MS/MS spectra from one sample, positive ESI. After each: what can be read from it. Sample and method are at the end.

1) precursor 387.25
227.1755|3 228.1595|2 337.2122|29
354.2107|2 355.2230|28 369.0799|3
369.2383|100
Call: Formula: undetermined. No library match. RT = 42.2 min

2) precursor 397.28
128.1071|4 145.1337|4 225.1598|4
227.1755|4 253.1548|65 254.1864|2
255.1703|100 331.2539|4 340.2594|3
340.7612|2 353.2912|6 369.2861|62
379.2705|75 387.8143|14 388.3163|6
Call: Formula: undetermined. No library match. RT = 42.2 min

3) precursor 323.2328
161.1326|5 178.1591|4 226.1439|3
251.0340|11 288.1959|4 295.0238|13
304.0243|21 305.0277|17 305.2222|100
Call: Low-mass fragments fit 161.1326 C12H17+. Formula: undetermined. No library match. RT = 42.5 min

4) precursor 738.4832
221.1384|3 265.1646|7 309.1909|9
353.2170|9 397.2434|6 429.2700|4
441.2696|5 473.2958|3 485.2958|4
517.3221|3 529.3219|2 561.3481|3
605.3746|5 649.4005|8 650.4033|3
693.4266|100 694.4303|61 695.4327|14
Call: Formula: undetermined. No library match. RT = 42.5 min

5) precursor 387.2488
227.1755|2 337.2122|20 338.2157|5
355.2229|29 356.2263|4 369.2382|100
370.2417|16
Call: Formula: undetermined. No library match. RT = 42.7 min

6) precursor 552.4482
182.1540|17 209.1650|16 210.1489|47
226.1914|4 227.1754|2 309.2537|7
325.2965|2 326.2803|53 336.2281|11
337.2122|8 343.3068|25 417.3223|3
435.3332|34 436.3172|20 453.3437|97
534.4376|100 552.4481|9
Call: Formula: undetermined. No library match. RT = 42.9 min

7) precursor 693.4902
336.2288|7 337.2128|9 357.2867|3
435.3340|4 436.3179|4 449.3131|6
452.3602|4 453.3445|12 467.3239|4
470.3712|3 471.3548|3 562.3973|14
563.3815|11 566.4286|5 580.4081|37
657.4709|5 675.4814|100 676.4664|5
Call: Formula: undetermined. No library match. RT = 43.6 min

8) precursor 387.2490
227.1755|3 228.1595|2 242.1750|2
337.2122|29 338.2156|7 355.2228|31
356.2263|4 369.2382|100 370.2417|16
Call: Formula: undetermined. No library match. RT = 43.7 min

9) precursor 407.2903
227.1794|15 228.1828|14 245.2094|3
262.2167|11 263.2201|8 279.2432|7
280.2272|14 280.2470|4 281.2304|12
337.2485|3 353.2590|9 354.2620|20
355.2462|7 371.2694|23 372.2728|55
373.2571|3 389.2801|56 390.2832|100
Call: Formula: undetermined. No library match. RT = 44.0 min

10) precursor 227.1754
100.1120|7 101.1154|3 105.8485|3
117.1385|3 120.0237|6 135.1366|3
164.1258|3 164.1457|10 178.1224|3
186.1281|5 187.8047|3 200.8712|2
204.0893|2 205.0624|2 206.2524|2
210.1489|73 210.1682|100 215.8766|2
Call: Low-mass fragments fit 100.1120 C6H14N+. Formula: undetermined. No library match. RT = 44.1 min

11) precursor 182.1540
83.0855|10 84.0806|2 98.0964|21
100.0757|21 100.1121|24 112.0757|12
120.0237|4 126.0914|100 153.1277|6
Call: Low-mass fragments fit 100.1121 C6H14N+, 98.0964 C6H12N+, 83.0855 C6H11+. Formula: undetermined. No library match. RT = 44.2 min

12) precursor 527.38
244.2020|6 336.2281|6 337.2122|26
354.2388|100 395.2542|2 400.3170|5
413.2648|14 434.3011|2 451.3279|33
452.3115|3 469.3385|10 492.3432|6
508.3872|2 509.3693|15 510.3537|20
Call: Formula: undetermined. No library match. RT = 45.0 min

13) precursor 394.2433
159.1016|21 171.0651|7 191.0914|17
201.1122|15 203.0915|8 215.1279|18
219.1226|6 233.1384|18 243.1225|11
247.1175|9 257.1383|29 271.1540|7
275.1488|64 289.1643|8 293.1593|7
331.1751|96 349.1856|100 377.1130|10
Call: Formula: undetermined. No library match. RT = 45.2 min

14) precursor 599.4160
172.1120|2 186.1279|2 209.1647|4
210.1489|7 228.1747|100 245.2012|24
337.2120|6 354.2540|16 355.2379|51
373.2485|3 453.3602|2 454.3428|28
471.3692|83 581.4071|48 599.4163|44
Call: Formula: undetermined. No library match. RT = 45.6 min

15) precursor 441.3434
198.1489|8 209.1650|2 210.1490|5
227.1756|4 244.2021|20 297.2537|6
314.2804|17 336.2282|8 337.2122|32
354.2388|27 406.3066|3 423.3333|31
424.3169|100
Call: Formula: undetermined. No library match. RT = 46.2 min

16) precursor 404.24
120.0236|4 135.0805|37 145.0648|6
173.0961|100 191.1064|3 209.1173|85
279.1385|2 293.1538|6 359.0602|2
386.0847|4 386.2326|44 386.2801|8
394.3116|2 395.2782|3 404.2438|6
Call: Formula: undetermined. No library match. RT = 46.3 min

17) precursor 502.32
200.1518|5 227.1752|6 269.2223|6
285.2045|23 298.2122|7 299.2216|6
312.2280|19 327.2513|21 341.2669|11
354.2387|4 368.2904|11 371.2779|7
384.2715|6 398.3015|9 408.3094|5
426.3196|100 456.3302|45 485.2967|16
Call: Formula: undetermined. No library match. RT = 47.0 min

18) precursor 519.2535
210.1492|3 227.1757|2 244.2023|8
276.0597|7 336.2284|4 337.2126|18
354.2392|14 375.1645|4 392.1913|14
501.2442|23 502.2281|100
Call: Formula: undetermined. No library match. RT = 47.9 min

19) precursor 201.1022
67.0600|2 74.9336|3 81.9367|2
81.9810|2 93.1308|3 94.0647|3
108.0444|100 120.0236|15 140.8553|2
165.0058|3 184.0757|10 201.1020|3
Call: Formula: undetermined. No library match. RT = 48.1 min

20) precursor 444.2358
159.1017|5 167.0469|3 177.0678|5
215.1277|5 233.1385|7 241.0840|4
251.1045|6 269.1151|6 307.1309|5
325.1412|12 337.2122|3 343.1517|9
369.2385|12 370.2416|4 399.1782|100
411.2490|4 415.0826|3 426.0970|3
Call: Formula: undetermined. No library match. RT = 48.8 min

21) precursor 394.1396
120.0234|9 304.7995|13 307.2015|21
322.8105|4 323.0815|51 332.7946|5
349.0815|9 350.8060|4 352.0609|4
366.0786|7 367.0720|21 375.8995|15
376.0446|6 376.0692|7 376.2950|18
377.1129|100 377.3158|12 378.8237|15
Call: Formula: undetermined. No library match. RT = 48.9 min

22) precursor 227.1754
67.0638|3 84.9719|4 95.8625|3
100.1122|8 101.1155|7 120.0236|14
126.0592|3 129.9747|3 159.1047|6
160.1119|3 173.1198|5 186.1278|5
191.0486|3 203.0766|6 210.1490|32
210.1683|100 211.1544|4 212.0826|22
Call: Low-mass fragments fit 100.1122 C6H14N+. Formula: undetermined. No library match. RT = 49.9 min

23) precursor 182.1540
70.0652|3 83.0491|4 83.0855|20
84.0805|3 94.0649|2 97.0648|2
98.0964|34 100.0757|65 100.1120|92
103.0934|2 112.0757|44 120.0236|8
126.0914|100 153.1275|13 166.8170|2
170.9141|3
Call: Low-mass fragments fit 100.1120 C6H14N+, 98.0964 C6H12N+, 83.0855 C6H11+. Formula: undetermined. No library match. RT = 50.4 min

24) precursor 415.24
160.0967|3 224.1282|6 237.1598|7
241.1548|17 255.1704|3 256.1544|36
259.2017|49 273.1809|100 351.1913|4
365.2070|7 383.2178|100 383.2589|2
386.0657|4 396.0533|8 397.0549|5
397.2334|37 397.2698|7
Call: Formula: undetermined. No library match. RT = 50.7 min

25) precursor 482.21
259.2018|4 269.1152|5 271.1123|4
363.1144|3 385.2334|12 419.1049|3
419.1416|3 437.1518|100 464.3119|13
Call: Formula: undetermined. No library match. RT = 50.8 min

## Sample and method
Source given for the study: environmental samples
Mass spectrometer: LTQ Orbitrap Velos Pro
Study design: Stream water from hydraulic-fracturing-impacted and unimpacted streams was amended with the biocide DBNPA and incubated in microcosms. The study looks for DBNPA degradation products and brominated by-products over time in biotic and abiotic microcosms.
Preparation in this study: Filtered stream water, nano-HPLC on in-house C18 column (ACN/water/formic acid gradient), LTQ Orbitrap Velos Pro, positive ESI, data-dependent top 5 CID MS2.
Microcosm type: biotic
Setting: Laurel stream
Treatment: DBNPA biocide
Material: stream water
Time: day 0
Health: hydraulic fracturing impacted
Study: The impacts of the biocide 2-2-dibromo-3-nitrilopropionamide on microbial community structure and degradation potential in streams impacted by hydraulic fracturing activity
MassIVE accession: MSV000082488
